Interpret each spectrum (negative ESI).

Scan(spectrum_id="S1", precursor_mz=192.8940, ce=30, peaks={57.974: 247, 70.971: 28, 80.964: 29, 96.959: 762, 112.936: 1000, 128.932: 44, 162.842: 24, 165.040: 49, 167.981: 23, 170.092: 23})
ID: Likely inorganic or metal-containing ion. Estimated probability 0.80. Eluted at 12.6 min.

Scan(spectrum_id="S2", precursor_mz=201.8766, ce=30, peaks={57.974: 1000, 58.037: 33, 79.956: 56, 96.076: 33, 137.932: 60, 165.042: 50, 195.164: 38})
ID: Likely inorganic or metal-containing ion. This scan alone may not settle the call. Estimated probability 0.78. Eluted at 12.7 min.

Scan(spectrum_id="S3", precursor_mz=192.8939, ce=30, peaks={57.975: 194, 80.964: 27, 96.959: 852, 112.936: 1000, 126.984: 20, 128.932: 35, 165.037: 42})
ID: Likely inorganic or metal-containing ion. Estimated probability 0.80. Eluted at 12.7 min.

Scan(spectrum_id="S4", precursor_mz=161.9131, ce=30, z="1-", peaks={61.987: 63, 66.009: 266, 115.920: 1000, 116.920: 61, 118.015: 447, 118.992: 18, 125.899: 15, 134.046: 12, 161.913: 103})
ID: Likely inorganic or metal-containing ion. Estimated probability 0.80. Eluted at 12.6 min.

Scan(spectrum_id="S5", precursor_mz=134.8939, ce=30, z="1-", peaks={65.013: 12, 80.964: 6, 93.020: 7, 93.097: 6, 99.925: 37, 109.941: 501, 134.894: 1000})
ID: Likely inorganic or metal-containing ion. Estimated probability 0.80. Eluted at 12.7 min.

Scan(spectrum_id="S6", precursor_mz=139.0063, ce=30, peaks={79.956: 41, 94.980: (69, "CH3O3S- (loss of C2H4O)"), 96.959: (1000, "HO4S- (loss of C3H6)"), 97.930: 63, 112.937: 22, 113.934: 90, 139.006: (240, "C3H7O4S- precursor")})
ID: Ion C3H7O4S-, likely [M-H]- of C3H8O4S; structure open. Estimated probability 0.85. Eluted at 12.7 min.
Chance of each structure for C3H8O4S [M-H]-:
  0.24 propan-2-yl hydrogen sulfate, CC(C)OS(=O)(=O)O
  0.21 propyl hydrogen sulfate, CCCOS(=O)(=O)O
  0.05 2-hydroxypropane-1-sulfonic acid, CC(O)CS(=O)(=O)O
  0.50 not listed

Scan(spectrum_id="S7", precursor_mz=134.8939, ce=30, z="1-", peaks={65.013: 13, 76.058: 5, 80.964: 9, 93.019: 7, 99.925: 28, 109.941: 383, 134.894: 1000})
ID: Likely inorganic or metal-containing ion. Estimated probability 0.80. Eluted at 12.6 min.

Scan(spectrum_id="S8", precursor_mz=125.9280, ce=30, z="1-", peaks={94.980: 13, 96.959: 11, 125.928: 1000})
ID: Likely inorganic or metal-containing ion. This scan alone may not settle the call. Estimated probability 0.78. Eluted at 12.7 min.

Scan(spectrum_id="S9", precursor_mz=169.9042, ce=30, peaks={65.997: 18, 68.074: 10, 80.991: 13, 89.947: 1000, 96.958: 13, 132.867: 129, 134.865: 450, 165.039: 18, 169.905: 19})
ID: Likely inorganic or metal-containing ion. Estimated probability 0.80. The spectrum may be mixed. Eluted at 12.6 min.

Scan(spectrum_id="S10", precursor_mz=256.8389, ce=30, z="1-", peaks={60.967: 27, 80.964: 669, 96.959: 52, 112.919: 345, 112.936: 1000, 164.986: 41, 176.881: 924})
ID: Likely inorganic or metal-containing ion. Estimated probability 0.80. Eluted at 12.6 min.

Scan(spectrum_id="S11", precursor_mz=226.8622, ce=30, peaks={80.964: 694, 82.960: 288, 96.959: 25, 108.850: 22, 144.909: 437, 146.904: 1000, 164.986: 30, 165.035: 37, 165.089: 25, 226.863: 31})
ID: Likely inorganic or metal-containing ion. Estimated probability 0.80. Eluted at 12.6 min.

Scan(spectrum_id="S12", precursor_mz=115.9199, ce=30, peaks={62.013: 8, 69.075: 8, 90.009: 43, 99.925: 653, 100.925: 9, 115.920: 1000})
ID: Likely inorganic or metal-containing ion. Estimated probability 0.80. Eluted at 12.6 min.

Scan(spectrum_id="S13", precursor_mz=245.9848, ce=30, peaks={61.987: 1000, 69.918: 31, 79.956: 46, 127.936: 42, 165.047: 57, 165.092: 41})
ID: Likely inorganic or metal-containing ion. Estimated probability 0.65. Eluted at 12.5 min.

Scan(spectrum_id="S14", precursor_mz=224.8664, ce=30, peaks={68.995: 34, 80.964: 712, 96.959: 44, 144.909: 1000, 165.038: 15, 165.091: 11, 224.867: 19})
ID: Likely inorganic or metal-containing ion. Estimated probability 0.80. Eluted at 12.6 min.

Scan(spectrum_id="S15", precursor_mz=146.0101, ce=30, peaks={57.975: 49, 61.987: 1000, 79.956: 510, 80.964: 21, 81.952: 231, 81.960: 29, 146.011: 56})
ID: Likely inorganic or metal-containing ion. Estimated probability 0.80. Eluted at 12.6 min.

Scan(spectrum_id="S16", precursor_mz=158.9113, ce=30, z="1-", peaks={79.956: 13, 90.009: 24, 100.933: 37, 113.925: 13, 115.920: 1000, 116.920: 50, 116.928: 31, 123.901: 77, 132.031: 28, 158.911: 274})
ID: Likely inorganic or metal-containing ion. Estimated probability 0.80. The spectrum may be mixed. Eluted at 12.6 min.

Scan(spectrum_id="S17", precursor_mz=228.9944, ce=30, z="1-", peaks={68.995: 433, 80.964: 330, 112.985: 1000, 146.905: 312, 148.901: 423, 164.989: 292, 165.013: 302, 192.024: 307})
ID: Likely inorganic or metal-containing ion. Estimated probability 0.80. Eluted at 12.6 min.

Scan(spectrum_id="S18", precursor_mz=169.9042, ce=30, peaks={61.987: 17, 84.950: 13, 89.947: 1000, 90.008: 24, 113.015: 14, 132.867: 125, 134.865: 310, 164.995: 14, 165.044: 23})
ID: Likely inorganic or metal-containing ion. Estimated probability 0.80. The spectrum may be mixed. Eluted at 12.5 min.

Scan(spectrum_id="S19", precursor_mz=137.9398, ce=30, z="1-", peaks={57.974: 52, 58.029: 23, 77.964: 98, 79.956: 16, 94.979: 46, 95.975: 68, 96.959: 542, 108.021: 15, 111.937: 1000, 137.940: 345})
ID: Likely inorganic or metal-containing ion. Estimated probability 0.80. Eluted at 12.7 min.

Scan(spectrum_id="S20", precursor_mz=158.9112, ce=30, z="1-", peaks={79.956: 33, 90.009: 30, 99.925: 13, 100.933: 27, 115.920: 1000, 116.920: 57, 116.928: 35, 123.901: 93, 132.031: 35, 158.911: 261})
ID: Likely inorganic or metal-containing ion. Estimated probability 0.80. The spectrum may be mixed. Eluted at 12.7 min.

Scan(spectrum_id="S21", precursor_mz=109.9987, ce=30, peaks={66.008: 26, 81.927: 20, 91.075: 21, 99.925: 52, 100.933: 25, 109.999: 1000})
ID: Likely inorganic or metal-containing ion. Estimated probability 0.65. Eluted at 12.5 min.

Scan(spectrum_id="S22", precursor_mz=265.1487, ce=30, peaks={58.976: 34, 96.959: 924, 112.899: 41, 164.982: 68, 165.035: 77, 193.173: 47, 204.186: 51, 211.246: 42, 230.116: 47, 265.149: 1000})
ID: Formula candidates: C12H25O4S- 0.14. Eluted at 12.7 min.

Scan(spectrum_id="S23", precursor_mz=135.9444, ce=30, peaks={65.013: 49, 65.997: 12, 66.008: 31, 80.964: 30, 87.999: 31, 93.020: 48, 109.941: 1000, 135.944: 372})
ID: Likely inorganic or metal-containing ion. Estimated probability 0.80. Eluted at 12.6 min.

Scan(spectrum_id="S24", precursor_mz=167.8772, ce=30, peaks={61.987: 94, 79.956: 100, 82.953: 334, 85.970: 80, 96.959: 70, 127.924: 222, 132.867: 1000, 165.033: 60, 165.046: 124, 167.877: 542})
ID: Likely inorganic or metal-containing ion. Estimated probability 0.80. The spectrum may be mixed. Eluted at 12.5 min.

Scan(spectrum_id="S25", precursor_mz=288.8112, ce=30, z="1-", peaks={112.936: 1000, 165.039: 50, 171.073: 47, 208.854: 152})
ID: Likely inorganic or metal-containing ion. Estimated probability 0.65. Eluted at 12.7 min.

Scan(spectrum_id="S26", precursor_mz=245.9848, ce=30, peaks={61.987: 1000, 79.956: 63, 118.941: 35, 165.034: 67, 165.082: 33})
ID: Likely inorganic or metal-containing ion. Estimated probability 0.80. Eluted at 12.7 min.

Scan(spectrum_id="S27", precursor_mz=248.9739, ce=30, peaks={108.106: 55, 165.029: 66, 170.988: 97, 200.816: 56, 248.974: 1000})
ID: Likely inorganic or metal-containing ion. This scan alone may not settle the call. Estimated probability 0.78. Eluted at 12.6 min.

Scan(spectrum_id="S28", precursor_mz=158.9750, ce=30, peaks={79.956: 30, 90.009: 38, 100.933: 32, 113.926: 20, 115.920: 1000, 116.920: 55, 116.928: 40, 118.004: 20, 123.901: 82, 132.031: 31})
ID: Likely inorganic or metal-containing ion. Estimated probability 0.80. The spectrum may be mixed. Eluted at 12.6 min.

Scan(spectrum_id="S29", precursor_mz=139.0063, ce=30, z="1-", peaks={79.956: 19, 94.980: (93, "CH3O3S- (loss of C2H4O)"), 96.959: (1000, "HO4S- (loss of C3H6)"), 97.930: 89, 111.936: 14, 113.934: 78, 139.006: (263, "C3H7O4S- precursor")})
ID: Ion C3H7O4S-, likely [M-H]- of C3H8O4S; structure open. Estimated probability 0.85. Eluted at 12.6 min.
Chance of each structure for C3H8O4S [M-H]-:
  0.24 propan-2-yl hydrogen sulfate, CC(C)OS(=O)(=O)O
  0.21 propyl hydrogen sulfate, CCCOS(=O)(=O)O
  0.05 2-hydroxypropane-1-sulfonic acid, CC(O)CS(=O)(=O)O
  0.50 not listed

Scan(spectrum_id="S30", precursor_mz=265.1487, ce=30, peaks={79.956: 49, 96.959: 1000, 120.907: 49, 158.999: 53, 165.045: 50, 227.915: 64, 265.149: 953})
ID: Formula candidates: C12H25O4S- 0.25. Eluted at 12.6 min.

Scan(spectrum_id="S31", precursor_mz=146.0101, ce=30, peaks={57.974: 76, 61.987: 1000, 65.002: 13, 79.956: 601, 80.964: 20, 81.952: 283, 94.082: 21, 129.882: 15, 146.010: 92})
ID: Likely inorganic or metal-containing ion. Estimated probability 0.80. Eluted at 12.7 min.

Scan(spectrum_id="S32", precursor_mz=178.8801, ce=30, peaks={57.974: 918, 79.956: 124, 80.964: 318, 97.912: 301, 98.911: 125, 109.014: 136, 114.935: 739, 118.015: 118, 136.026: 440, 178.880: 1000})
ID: Likely inorganic or metal-containing ion. Estimated probability 0.80. Eluted at 12.6 min.

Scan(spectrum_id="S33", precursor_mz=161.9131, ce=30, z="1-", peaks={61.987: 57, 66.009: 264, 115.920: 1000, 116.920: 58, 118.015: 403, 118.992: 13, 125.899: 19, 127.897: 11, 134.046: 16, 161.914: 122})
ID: Likely inorganic or metal-containing ion. Estimated probability 0.80. Eluted at 12.5 min.

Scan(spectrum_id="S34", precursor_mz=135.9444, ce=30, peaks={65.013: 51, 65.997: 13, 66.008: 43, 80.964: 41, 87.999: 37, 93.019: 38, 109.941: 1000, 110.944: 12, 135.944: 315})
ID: Likely inorganic or metal-containing ion. This scan alone may not settle the call. Estimated probability 0.73. Eluted at 12.5 min.

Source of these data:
MS platform: Thermo Q Exactive Orbitrap
This injection: method: negative mode, reversed phase; run type: pooled QC; material: Cultured cells; chromatography: Reversed phase; Acquity UPLC HSS T3 (150 x 2.1mm,1.8um)
Title: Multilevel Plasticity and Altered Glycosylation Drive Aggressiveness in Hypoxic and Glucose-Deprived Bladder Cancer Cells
